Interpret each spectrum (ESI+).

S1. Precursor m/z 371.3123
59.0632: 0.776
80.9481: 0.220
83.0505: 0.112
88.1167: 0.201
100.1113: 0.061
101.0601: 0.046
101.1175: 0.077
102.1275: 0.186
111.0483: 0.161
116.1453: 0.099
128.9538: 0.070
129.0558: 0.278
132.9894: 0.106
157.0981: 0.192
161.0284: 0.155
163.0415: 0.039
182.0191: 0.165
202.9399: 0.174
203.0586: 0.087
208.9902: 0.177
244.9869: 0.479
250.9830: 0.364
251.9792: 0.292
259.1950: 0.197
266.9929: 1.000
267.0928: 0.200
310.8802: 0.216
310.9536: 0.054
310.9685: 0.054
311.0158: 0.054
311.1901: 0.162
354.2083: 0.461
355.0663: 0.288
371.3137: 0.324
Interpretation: The ion is C22H43O4+. A better scan would help confirm this. tR 959 s.

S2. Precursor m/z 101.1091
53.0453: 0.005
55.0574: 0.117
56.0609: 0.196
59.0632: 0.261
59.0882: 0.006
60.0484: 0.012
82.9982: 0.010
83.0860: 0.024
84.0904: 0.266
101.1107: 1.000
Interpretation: Precursor loses C3H6 to 59.0632. tR 1067 s.

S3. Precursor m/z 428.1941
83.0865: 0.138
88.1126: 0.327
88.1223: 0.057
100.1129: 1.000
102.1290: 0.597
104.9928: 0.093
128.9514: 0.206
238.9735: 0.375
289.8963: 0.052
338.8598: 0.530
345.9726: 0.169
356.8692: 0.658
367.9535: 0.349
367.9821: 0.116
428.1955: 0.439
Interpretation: Low-mass fragments fit 102.1290 C6H16N+, 100.1129 C6H14N+, 88.1126 C5H14N+, 83.0865 C6H11+. tR 868 s.

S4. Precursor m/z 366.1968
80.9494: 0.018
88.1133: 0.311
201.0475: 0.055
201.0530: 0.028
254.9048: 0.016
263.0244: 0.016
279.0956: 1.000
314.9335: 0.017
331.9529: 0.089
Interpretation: Formula candidates: C24H29ClN+ (score 0.09, explains 65%). Low-mass fragments fit 88.1133 C5H14N+. tR 772 s.

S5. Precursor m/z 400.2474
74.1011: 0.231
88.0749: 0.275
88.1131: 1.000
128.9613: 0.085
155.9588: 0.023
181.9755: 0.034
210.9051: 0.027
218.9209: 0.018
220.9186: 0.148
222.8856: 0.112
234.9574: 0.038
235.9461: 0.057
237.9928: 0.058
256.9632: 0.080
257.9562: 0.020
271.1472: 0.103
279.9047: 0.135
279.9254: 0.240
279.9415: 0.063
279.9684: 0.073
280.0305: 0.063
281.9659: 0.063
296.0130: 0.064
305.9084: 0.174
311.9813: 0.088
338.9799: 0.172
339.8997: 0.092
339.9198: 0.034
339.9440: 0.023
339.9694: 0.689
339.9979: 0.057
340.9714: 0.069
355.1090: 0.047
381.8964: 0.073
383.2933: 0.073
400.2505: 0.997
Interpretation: Low-mass fragments fit 88.1131 C5H14N+, 88.0749 C4H10NO+. tR 1046 s.

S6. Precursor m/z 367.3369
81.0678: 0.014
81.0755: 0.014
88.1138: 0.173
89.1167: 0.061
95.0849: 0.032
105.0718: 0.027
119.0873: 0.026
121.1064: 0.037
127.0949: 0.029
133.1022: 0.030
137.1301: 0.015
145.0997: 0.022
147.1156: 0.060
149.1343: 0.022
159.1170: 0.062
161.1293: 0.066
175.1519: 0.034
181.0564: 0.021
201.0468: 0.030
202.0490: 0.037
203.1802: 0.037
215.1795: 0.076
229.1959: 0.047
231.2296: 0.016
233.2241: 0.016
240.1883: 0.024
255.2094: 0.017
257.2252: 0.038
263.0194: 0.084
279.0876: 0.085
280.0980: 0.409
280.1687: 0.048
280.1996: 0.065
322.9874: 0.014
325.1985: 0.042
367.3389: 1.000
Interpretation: Low-mass fragments fit 159.1170 C12H15+, 133.1022 C10H13+. tR 653 s.

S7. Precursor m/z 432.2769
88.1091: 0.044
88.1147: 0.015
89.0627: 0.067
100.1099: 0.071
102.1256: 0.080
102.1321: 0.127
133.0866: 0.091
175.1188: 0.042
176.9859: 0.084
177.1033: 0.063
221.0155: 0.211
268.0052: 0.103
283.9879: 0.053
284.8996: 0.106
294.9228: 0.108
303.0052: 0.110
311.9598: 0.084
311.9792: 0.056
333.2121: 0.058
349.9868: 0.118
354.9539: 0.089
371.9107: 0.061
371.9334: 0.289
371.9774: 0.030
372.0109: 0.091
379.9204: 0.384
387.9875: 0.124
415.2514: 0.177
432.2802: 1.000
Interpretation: Ion formula probably C18H42NO10+. This spectrum alone may not be enough to confirm it. tR 1016 s.

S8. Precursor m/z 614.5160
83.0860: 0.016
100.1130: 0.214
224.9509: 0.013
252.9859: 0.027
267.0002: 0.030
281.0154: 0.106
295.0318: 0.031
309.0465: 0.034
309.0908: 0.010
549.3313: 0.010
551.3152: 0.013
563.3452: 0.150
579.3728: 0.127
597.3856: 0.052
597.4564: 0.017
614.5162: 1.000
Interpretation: Low-mass fragments fit 100.1130 C6H14N+, 83.0860 C6H11+. tR 801 s.

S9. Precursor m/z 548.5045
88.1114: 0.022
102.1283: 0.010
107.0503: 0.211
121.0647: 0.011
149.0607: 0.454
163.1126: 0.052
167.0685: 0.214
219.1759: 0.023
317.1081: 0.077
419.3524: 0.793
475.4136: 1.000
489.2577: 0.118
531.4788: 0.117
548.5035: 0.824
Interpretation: [M+NH4]+ of C35H62O3; probably Irganox 1076, CCCCCCCCCCCCCCCCCCOC(=O)CCc1cc(C(C)(C)C)c(O)c(C(C)(C)C)c1 or a near isomer. (p = 0.87). tR 973 s.
Ranked candidates for C35H62O3 [M+NH4]+: Irganox 1076, CCCCCCCCCCCCCCCCCCOC(=O)CCc1cc(C(C)(C)C)c(O)c(C(C)(C)C)c1: 0.45; octadecyl 3-(2,3-ditert-butyl-4-hydroxyphenyl)propanoate, CCCCCCCCCCCCCCCCCCOC(=O)CCc1ccc(O)c(C(C)(C)C)c1C(C)(C)C: 0.03; something else: 0.52

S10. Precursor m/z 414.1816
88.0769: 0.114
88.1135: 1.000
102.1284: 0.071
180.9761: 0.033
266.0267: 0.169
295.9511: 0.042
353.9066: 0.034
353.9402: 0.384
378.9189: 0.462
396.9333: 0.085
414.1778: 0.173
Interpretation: Low-mass fragments fit 102.1284 C6H16N+, 88.0769 C4H10NO+. tR 1004 s.

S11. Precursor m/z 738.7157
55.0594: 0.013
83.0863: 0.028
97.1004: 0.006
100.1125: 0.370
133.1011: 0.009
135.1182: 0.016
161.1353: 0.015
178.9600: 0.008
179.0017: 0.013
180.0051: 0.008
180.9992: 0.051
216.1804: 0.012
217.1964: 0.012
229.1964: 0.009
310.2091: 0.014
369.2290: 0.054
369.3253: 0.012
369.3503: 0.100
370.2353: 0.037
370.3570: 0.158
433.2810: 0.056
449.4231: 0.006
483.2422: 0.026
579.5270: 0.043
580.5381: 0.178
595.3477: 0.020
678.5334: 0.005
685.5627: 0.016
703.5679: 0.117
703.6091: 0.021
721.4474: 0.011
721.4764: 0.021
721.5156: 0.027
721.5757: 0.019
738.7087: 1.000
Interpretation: Ion formula probably C50H92NO2+. A better scan would help confirm this. tR 666 s.

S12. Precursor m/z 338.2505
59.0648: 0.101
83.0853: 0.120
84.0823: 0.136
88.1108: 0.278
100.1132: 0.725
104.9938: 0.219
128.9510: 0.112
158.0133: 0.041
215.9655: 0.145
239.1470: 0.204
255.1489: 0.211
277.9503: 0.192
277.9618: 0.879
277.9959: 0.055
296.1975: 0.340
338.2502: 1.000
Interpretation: Low-mass fragments fit 100.1132 C6H14N+, 83.0853 C6H11+. tR 1063 s.

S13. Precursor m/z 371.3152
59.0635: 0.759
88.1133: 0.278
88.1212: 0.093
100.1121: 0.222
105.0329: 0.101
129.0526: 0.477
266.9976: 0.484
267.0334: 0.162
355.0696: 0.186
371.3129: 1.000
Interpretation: Low-mass fragments fit 100.1121 C6H14N+, 88.1133 C5H14N+. tR 704 s.

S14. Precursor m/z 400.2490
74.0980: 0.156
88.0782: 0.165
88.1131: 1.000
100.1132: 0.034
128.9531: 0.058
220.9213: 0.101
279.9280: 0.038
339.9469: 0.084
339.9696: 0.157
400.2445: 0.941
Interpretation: Formula candidates: C24H34NO4+ (score 0.12, explains 35%). Low-mass fragments fit 88.1131 C5H14N+. tR 747 s.

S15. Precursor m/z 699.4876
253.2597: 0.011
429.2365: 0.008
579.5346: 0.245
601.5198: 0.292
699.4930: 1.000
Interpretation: Likely formula C37H73O8P ([M+Na]+, ion C37H73NaO8P+). (p = 0.80). tR 699 s.

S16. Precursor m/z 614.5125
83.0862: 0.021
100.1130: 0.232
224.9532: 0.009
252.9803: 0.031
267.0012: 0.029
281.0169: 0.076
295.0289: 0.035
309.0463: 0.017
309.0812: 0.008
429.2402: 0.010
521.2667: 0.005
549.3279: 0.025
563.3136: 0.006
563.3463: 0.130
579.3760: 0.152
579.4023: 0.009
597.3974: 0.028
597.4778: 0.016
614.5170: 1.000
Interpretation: Low-mass fragments fit 100.1130 C6H14N+, 83.0862 C6H11+. tR 693 s.

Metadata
Material: lipid standards
Run type: standard
Method: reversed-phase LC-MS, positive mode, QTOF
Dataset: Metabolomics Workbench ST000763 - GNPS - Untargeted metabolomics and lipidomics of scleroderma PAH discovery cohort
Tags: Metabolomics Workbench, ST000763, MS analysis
